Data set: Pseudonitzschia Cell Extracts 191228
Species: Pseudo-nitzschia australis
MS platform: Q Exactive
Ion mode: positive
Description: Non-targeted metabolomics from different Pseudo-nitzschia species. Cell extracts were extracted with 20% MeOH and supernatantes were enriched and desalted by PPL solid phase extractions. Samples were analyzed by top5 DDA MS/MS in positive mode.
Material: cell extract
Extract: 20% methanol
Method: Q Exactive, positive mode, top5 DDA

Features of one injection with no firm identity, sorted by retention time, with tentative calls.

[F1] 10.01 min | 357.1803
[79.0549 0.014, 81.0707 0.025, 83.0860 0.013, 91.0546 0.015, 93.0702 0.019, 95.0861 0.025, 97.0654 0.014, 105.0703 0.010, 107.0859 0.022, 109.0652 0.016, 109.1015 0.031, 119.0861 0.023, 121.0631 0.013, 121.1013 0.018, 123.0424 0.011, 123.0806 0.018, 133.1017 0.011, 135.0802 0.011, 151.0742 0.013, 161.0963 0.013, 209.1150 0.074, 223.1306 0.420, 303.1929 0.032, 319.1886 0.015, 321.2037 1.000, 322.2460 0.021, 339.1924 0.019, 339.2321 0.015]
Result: Best ion formula, uncertain: C17H31ClNaO4+.
Chance of each structure for C17H31ClO4 [M+Na]+: ethyl (2R,3R)-2-acetyloxy-3-chlorotridecanoate, CCCCCCCCCCC(Cl)C(OC(C)=O)C(=O)OCC: 15% | ethyl 13-acetyloxy-2-chlorotridecanoate, CCOC(=O)C(Cl)CCCCCCCCCCCOC(C)=O: 9% | dimethyl 5-chloropentadecanedioate, COC(=O)CCCCCCCCCC(Cl)CCCC(=O)OC: 7% | CCC(Cl)C1OC(C)(CC(CC)C(O)CC(=O)O)CC1CC (in silico): 3% | none of these: 66%
Peak assignments: m/z 209.1150 C10H18NaO3+ | m/z 223.1306 C11H20NaO3+ | m/z 321.2037 C17H30NaO4+ loss of HCl

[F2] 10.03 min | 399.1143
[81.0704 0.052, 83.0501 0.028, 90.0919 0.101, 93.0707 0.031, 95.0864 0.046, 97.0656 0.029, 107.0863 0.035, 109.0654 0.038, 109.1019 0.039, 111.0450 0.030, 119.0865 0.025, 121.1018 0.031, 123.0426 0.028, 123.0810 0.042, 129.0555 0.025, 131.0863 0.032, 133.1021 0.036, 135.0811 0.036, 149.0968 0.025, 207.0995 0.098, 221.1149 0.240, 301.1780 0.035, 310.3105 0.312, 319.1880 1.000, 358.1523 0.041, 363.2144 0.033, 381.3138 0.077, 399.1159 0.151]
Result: Fragments with one fitting formula: 90.0919 C4H12NO+, 81.0704 C6H9+. Formula: undetermined. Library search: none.

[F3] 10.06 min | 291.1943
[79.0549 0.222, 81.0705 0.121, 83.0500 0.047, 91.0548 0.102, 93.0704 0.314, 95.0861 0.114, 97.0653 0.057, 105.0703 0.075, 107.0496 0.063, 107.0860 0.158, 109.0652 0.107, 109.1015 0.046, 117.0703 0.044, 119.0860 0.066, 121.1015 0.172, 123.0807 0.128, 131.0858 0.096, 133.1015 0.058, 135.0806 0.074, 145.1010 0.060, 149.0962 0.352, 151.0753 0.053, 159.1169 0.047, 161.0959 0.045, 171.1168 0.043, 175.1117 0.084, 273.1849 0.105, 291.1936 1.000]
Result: Mass differences fit H2O to 273.1849. Fragments with one fitting formula: 171.1168 C13H15+, 161.0959 C11H13O+, 159.1169 C12H15+, 149.0962 C10H13O+, 145.1010 C11H13+, 135.0806 C9H11O+, 133.1015 C10H13+, 131.0858 C10H11+, 123.0807 C8H11O+, 121.1015 C9H13+, 119.0860 C9H11+, 117.0703 C9H9+, 109.1015 C8H13+, 109.0652 C7H9O+, 107.0860 C8H11+, 107.0496 C7H7O+, 105.0703 C8H9+, 97.0653 C6H9O+, 95.0861 C7H11+, 93.0704 C7H9+, 91.0548 C7H7+, 81.0705 C6H9+. Formula: undetermined. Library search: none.

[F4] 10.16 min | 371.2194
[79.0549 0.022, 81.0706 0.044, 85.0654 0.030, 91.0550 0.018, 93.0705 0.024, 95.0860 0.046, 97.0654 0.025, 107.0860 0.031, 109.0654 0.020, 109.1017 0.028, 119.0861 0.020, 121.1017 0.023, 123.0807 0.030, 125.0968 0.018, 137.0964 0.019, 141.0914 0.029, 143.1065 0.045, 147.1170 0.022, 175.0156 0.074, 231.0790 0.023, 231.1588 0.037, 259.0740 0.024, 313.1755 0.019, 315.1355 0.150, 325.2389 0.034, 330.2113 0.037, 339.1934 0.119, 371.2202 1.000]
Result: Best ion formula, uncertain: C21H32NaO4+.
Peak assignments: m/z 79.0549 C6H7+ | m/z 81.0706 C6H9+ | m/z 85.0654 C5H9O+ | m/z 91.0550 C7H7+ | m/z 93.0705 C7H9+ | m/z 95.0860 C7H11+ | m/z 97.0654 C6H9O+ | m/z 107.0860 C8H11+ | m/z 109.0654 C7H9O+ | m/z 109.1017 C8H13+ | m/z 119.0861 C9H11+ | m/z 121.1017 C9H13+ | m/z 123.0807 C8H11O+ | m/z 125.0968 C8H13O+ | m/z 137.0964 C9H13O+ | m/z 141.0914 C8H13O2+ | m/z 143.1065 C8H15O2+ | m/z 147.1170 C11H15+ | m/z 231.1588 C12H23O4+ | m/z 339.1934 C20H28NaO3+ loss of CH4O | m/z 371.2202 precursor

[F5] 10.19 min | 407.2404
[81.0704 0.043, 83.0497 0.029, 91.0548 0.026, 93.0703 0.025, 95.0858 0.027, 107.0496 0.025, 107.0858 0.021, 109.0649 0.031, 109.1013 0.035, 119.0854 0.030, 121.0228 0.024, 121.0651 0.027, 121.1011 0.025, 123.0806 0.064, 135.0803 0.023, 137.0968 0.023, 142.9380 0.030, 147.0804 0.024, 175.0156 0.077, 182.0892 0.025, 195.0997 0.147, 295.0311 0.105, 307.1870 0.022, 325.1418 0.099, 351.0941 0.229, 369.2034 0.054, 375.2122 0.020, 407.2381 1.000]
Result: Fragments with one fitting formula: 147.0804 C10H11O+, 137.0968 C9H13O+, 135.0803 C9H11O+, 123.0806 C8H11O+, 121.1011 C9H13+, 121.0651 C8H9O+, 119.0854 C9H11+, 109.1013 C8H13+, 109.0649 C7H9O+, 107.0858 C8H11+, 107.0496 C7H7O+, 95.0858 C7H11+, 93.0703 C7H9+, 91.0548 C7H7+, 83.0497 C5H7O+, 81.0704 C6H9+. Formula: undetermined. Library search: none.

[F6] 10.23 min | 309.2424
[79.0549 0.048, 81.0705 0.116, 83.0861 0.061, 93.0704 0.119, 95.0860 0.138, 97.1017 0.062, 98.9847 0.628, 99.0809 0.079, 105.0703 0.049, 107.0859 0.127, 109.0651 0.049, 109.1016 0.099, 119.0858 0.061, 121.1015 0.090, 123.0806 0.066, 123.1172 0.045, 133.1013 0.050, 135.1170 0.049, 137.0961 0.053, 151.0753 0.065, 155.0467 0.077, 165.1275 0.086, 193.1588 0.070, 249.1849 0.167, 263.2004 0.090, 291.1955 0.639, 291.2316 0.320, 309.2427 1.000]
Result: Composition C19H33O3+; not identified further.
Peak assignments: m/z 79.0549 C6H7+ | m/z 81.0705 C6H9+ | m/z 83.0861 C6H11+ | m/z 93.0704 C7H9+ | m/z 95.0860 C7H11+ | m/z 97.1017 C7H13+ | m/z 99.0809 C6H11O+ | m/z 105.0703 C8H9+ | m/z 107.0859 C8H11+ | m/z 109.0651 C7H9O+ | m/z 109.1016 C8H13+ | m/z 119.0858 C9H11+ | m/z 121.1015 C9H13+ | m/z 123.0806 C8H11O+ | m/z 123.1172 C9H15+ | m/z 133.1013 C10H13+ | m/z 135.1170 C10H15+ | m/z 137.0961 C9H13O+ | m/z 151.0753 C9H11O2+ | m/z 165.1275 C11H17O+ | m/z 193.1588 C13H21O+ | m/z 249.1849 C16H25O2+ loss of C3H8O | m/z 263.2004 C17H27O2+ loss of C2H6O | m/z 291.2316 C19H31O2+ loss of H2O | m/z 309.2427 precursor

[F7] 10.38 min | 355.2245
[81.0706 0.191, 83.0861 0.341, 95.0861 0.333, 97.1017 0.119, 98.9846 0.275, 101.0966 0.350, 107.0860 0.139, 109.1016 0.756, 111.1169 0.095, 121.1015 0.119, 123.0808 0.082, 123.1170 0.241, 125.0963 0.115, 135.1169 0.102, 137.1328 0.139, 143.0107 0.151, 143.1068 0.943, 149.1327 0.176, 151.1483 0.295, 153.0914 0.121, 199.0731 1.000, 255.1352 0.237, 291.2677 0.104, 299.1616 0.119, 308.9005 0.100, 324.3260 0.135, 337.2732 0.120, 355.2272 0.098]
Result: Likely formula C16H35O6P ([M+H]+, ion C16H36O6P+).
Chance of each structure for C16H35O6P [M+H]+: CCCCOCCOP(=O)(OCCCC)OCCOCCCC (in silico): 21% | none of these: 79%
Peak assignments: m/z 81.0706 C6H9+ | m/z 83.0861 C6H11+ | m/z 95.0861 C7H11+ | m/z 97.1017 C7H13+ | m/z 98.9846 H4O4P+ | m/z 101.0966 C6H13O+ | m/z 107.0860 C8H11+ | m/z 109.1016 C8H13+ | m/z 111.1169 C8H15+ | m/z 121.1015 C9H13+ | m/z 123.0808 C8H11O+ | m/z 123.1170 C9H15+ | m/z 125.0963 C8H13O+ | m/z 135.1169 C10H15+ | m/z 137.1328 C10H17+ | m/z 143.0107 C2H8O5P+ | m/z 143.1068 C8H15O2+ | m/z 149.1327 C11H17+ | m/z 151.1483 C11H19+ | m/z 153.0914 C9H13O2+ | m/z 199.0731 C6H16O5P+ | m/z 255.1352 C10H24O5P+ | m/z 299.1616 C12H28O6P+ loss of C4H8 | m/z 355.2272 precursor

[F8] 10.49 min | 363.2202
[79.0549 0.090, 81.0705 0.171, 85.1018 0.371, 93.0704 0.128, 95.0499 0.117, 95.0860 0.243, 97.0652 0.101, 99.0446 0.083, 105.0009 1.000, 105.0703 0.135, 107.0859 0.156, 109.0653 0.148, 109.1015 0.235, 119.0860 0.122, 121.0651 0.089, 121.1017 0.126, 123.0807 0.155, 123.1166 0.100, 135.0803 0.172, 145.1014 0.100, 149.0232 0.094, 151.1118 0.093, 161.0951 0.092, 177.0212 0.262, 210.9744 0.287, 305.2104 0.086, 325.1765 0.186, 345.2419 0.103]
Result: Likely formula C18H34O5S ([M+H]+, ion C18H35O5S+). Class: Carboxylic acids and derivatives. This scan alone may not settle the call.
Chance of each structure for C18H34O5S [M+H]+: CCCCCCCCCCCCOC(=O)CCS(=O)CCC(=O)O (in silico): 11% | none of these: 89%
Peak assignments: m/z 79.0549 C6H7+ | m/z 81.0705 C6H9+ | m/z 85.1018 C6H13+ | m/z 93.0704 C7H9+ | m/z 95.0499 C6H7O+ | m/z 95.0860 C7H11+ | m/z 97.0652 C6H9O+ | m/z 99.0446 C5H7O2+ | m/z 105.0009 C3H5O2S+ | m/z 105.0703 C8H9+ | m/z 107.0859 C8H11+ | m/z 109.0653 C7H9O+ | m/z 109.1015 C8H13+ | m/z 119.0860 C9H11+ | m/z 121.0651 C8H9O+ | m/z 121.1017 C9H13+ | m/z 123.0807 C8H11O+ | m/z 123.1166 C9H15+ | m/z 135.0803 C9H11O+ | m/z 145.1014 C11H13+ | m/z 151.1118 C10H15O+ | m/z 177.0212 C6H9O4S+

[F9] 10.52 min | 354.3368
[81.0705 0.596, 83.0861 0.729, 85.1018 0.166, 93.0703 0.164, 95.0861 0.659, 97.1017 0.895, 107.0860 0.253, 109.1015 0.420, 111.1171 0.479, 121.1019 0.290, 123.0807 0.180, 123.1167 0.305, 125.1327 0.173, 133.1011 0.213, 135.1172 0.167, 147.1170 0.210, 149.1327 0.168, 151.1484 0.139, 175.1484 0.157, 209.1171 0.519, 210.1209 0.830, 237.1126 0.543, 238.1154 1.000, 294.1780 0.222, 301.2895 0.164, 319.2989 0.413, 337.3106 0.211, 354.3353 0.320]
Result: Composition C22H44NO2+; not identified further.
Peak assignments: m/z 81.0705 C6H9+ | m/z 83.0861 C6H11+ | m/z 85.1018 C6H13+ | m/z 93.0703 C7H9+ | m/z 95.0861 C7H11+ | m/z 97.1017 C7H13+ | m/z 107.0860 C8H11+ | m/z 109.1015 C8H13+ | m/z 111.1171 C8H15+ | m/z 121.1019 C9H13+ | m/z 123.0807 C8H11O+ | m/z 123.1167 C9H15+ | m/z 125.1327 C9H17+ | m/z 133.1011 C10H13+ | m/z 135.1172 C10H15+ | m/z 147.1170 C11H15+ | m/z 149.1327 C11H17+ | m/z 151.1484 C11H19+ | m/z 175.1484 C13H19+ | m/z 301.2895 C22H37+ loss of 2 H2O + NH3 | m/z 337.3106 C22H41O2+ loss of NH3 | m/z 354.3353 precursor

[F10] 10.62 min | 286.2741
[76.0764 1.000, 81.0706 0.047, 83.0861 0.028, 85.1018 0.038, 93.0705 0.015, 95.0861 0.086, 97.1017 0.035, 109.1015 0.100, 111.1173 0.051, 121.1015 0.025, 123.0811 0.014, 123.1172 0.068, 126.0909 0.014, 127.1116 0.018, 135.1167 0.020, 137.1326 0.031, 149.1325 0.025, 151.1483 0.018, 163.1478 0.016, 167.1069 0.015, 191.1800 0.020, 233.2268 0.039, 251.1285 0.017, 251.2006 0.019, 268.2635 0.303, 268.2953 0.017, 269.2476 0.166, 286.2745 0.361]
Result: Tentatively N-(2-hydroxypropyl)tetradecanamide, CCCCCCCCCCCCCC(=O)NCC(C)O or a related isomer (C17H35NO2, [M+H]+). Class: Fatty Acyls.
Chance of each structure for C17H35NO2 [M+H]+: N-(2-hydroxypropyl)tetradecanamide, CCCCCCCCCCCCCC(=O)NCC(C)O: 61% | none of these: 39%
Peak assignments: m/z 76.0764 C3H10NO+ | m/z 81.0706 C6H9+ | m/z 95.0861 C7H11+ | m/z 109.1015 C8H13+ | m/z 111.1173 C8H15+ | m/z 123.1172 C9H15+ | m/z 268.2635 C17H34NO+ loss of H2O | m/z 269.2476 C17H33O2+ loss of NH3 | m/z 286.2745 precursor

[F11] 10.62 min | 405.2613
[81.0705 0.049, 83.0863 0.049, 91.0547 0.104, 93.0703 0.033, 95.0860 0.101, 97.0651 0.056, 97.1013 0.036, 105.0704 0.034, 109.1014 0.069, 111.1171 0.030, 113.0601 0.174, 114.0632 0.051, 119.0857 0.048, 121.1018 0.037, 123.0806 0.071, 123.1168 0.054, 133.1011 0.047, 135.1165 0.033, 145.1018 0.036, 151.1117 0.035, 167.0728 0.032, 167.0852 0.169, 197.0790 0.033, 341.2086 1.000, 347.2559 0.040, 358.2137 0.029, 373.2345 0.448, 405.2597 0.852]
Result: Likely formula C22H38O5 ([M+Na]+, ion C22H38NaO5+).
Chance of each structure for C22H38O5 [M+Na]+: CCCCCC(C=CC1C(OC)CC(O)C1CC=CCCCC(=O)O)OC: 15% | COC1(C=CCCCCCCO)CCCC1(CC=CCCCC(=O)O)OC: 9% | COC1CCC(CC=CCCCC(=O)O)(OC)C1C=CCCCCCCO: 4% | none of these: 72%
Peak assignments: m/z 81.0705 C6H9+ | m/z 83.0863 C6H11+ | m/z 91.0547 C7H7+ | m/z 95.0860 C7H11+ | m/z 97.0651 C6H9O+ | m/z 109.1014 C8H13+ | m/z 113.0601 C6H9O2+ | m/z 119.0857 C9H11+ | m/z 123.0806 C8H11O+ | m/z 123.1168 C9H15+ | m/z 133.1011 C10H13+ | m/z 167.0852 C13H11+ | m/z 347.2559 C20H36NaO3+ loss of C2H2O2 | m/z 373.2345 C21H34NaO4+ loss of CH4O | m/z 405.2597 precursor

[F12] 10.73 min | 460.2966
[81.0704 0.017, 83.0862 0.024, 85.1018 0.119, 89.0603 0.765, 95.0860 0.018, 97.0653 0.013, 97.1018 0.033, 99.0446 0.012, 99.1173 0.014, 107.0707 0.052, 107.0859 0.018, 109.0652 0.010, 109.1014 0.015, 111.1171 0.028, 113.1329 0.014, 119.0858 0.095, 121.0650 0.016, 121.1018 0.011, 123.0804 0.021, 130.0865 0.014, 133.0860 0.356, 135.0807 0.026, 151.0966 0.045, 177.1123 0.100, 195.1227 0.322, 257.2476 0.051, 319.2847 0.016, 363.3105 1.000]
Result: Fragments with one fitting formula: 133.0860 C6H13O3+, 119.0858 C9H11+, 107.0707 C4H11O3+, 89.0603 C4H9O2+, 85.1018 C6H13+. Formula: undetermined. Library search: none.

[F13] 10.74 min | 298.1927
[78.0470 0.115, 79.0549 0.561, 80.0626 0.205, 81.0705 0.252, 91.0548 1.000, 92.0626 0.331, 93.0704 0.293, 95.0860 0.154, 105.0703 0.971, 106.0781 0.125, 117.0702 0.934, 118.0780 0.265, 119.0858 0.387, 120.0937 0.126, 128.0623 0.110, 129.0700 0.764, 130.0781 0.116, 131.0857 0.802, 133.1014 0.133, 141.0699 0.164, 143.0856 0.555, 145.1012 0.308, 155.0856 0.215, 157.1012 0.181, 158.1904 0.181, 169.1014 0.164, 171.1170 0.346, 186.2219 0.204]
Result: Fragments with one fitting formula: 171.1170 C13H15+, 169.1014 C13H13+, 158.1904 C10H24N+, 157.1012 C12H13+, 155.0856 C12H11+, 145.1012 C11H13+, 143.0856 C11H11+, 141.0699 C11H9+, 133.1014 C10H13+, 131.0857 C10H11+, 129.0700 C10H9+, 119.0858 C9H11+, 117.0702 C9H9+, 105.0703 C8H9+, 95.0860 C7H11+, 93.0704 C7H9+, 91.0548 C7H7+, 81.0705 C6H9+, 79.0549 C6H7+. Formula: undetermined. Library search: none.

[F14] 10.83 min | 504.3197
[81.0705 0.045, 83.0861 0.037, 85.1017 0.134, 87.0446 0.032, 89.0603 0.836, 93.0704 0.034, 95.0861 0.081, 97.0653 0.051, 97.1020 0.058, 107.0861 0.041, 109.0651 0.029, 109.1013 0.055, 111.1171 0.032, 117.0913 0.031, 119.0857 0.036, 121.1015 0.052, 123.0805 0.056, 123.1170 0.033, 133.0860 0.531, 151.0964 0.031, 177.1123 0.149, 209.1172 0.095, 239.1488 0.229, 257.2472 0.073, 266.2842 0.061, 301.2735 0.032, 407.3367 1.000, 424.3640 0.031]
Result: Likely C12-alkyl-5-ethoxy-sulfate, CCCCCCCCCCCCOCCOCCOCCOCCOCCOS(=O)(=O)O or a close isomer (C22H46O9S, [M+NH4]+). Class: Organic sulfuric acids and derivatives.
Chance of each structure for C22H46O9S [M+NH4]+: C12-alkyl-5-ethoxy-sulfate, CCCCCCCCCCCCOCCOCCOCCOCCOCCOS(=O)(=O)O: 72% | none of these: 28%
Peak assignments: m/z 81.0705 C6H9+ | m/z 85.1017 C6H13+ | m/z 89.0603 C4H9O2+ | m/z 95.0861 C7H11+ | m/z 97.0653 C6H9O+ | m/z 97.1020 C7H13+ | m/z 107.0861 C8H11+ | m/z 109.1013 C8H13+ | m/z 121.1015 C9H13+ | m/z 123.0805 C8H11O+ | m/z 133.0860 C6H13O3+ | m/z 177.1123 C8H17O4+ | m/z 209.1172 C12H17O3+ | m/z 239.1488 C10H23O6+ | m/z 257.2472 C16H33O2+ | m/z 266.2842 C18H36N+ | m/z 407.3367 C22H47O6+ loss of H3NO3S

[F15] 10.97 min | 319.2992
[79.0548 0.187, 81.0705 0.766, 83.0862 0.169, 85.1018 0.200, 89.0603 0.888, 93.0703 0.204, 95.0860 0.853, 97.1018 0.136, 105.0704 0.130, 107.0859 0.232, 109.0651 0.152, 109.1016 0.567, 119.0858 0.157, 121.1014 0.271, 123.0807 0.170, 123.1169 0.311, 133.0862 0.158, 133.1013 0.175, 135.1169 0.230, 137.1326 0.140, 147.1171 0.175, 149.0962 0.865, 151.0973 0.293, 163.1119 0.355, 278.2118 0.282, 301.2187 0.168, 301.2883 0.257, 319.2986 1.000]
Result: Best ion formula, uncertain: C22H39O+.
Peak assignments: m/z 79.0548 C6H7+ | m/z 81.0705 C6H9+ | m/z 83.0862 C6H11+ | m/z 85.1018 C6H13+ | m/z 93.0703 C7H9+ | m/z 95.0860 C7H11+ | m/z 97.1018 C7H13+ | m/z 105.0704 C8H9+ | m/z 107.0859 C8H11+ | m/z 109.0651 C7H9O+ | m/z 109.1016 C8H13+ | m/z 119.0858 C9H11+ | m/z 121.1014 C9H13+ | m/z 123.0807 C8H11O+ | m/z 123.1169 C9H15+ | m/z 133.1013 C10H13+ | m/z 135.1169 C10H15+ | m/z 137.1326 C10H17+ | m/z 147.1171 C11H15+ | m/z 149.0962 C10H13O+ | m/z 163.1119 C11H15O+ | m/z 319.2986 precursor

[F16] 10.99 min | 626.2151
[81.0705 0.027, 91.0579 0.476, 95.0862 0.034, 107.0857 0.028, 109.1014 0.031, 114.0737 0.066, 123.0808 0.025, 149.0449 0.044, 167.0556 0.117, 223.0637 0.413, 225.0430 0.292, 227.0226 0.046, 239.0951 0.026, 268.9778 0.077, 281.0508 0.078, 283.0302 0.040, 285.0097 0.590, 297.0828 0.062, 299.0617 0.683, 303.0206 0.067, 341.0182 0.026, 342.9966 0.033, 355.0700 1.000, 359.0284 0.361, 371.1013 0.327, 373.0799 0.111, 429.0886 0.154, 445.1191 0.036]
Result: Likely siloxane background ion.

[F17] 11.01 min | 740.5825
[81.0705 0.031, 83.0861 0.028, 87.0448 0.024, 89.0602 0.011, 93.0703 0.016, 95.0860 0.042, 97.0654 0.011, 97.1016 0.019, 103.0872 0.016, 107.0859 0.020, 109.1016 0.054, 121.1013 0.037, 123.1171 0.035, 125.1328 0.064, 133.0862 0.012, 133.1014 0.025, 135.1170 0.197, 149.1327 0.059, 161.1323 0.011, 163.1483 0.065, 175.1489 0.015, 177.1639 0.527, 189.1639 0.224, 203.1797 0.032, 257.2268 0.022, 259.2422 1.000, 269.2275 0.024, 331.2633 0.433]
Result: Likely formula C46H74O6 ([M+NH4]+, ion C46H78NO6+).
Chance of each structure for C46H74O6 [M+NH4]+: CC(C)C1CCC2C(=CCC3C(C)(C(=O)OCCOCCOCCOC(=O)C4(C)CCCC5(C)C6CCC(C(C)C)CC6=CCC45)CCCC23C)C1 (in silico): 11% | none of these: 89%
Peak assignments: m/z 95.0860 C7H11+ | m/z 109.1016 C8H13+ | m/z 125.1328 C9H17+ | m/z 135.1170 C10H15+ | m/z 149.1327 C11H17+ | m/z 163.1483 C12H19+ | m/z 177.1639 C13H21+ | m/z 189.1639 C14H21+ | m/z 259.2422 C19H31+ | m/z 331.2633 C22H35O2+

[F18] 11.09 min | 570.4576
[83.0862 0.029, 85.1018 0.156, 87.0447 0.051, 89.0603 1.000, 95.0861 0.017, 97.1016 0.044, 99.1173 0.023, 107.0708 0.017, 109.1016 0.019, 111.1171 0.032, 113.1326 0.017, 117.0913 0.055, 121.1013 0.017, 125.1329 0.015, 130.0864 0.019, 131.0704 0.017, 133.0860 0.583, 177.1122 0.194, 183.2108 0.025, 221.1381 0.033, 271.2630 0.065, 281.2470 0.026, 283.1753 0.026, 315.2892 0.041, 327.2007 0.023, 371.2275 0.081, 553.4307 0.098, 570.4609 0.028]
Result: Tentatively CCCCCCCCCCCCCOCCOCCOCCOCCOCCOCCOCCOCCO or a related isomer (C29H60O9, [M+NH4]+). Class: Organooxygen compounds.
Chance of each structure for C29H60O9 [M+NH4]+: CCCCCCCCCCCCCOCCOCCOCCOCCOCCOCCOCCOCCO: 41% | CC(C)CCCCCCCCCCOCCOCCOCCOCCOCCOCCOCCOCCO: 10% | none of these: 49%
Peak assignments: m/z 85.1018 C6H13+ | m/z 87.0447 C4H7O2+ | m/z 89.0603 C4H9O2+ | m/z 97.1016 C7H13+ | m/z 117.0913 C6H13O2+ | m/z 133.0860 C6H13O3+ | m/z 177.1122 C8H17O4+ | m/z 271.2630 C17H35O2+ | m/z 371.2275 C16H35O9+ | m/z 553.4307 C29H61O9+ loss of NH3 | m/z 570.4609 precursor

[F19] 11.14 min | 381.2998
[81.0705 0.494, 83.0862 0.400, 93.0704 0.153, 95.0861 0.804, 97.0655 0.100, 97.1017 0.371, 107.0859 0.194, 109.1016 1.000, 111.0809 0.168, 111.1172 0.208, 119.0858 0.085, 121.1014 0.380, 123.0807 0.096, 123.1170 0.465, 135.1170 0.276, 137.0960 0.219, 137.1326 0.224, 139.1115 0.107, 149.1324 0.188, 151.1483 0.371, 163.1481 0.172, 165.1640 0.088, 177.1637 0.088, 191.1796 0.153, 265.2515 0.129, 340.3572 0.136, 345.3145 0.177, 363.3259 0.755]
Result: Composition C23H41O4+; not identified further. This scan alone may not settle the call.
Peak assignments: m/z 81.0705 C6H9+ | m/z 83.0862 C6H11+ | m/z 93.0704 C7H9+ | m/z 95.0861 C7H11+ | m/z 97.0655 C6H9O+ | m/z 97.1017 C7H13+ | m/z 107.0859 C8H11+ | m/z 109.1016 C8H13+ | m/z 111.0809 C7H11O+ | m/z 111.1172 C8H15+ | m/z 119.0858 C9H11+ | m/z 121.1014 C9H13+ | m/z 123.0807 C8H11O+ | m/z 123.1170 C9H15+ | m/z 135.1170 C10H15+ | m/z 137.0960 C9H13O+ | m/z 137.1326 C10H17+ | m/z 139.1115 C9H15O+ | m/z 149.1324 C11H17+ | m/z 151.1483 C11H19+ | m/z 163.1481 C12H19+ | m/z 165.1640 C12H21+ | m/z 177.1637 C13H21+ | m/z 191.1796 C14H23+
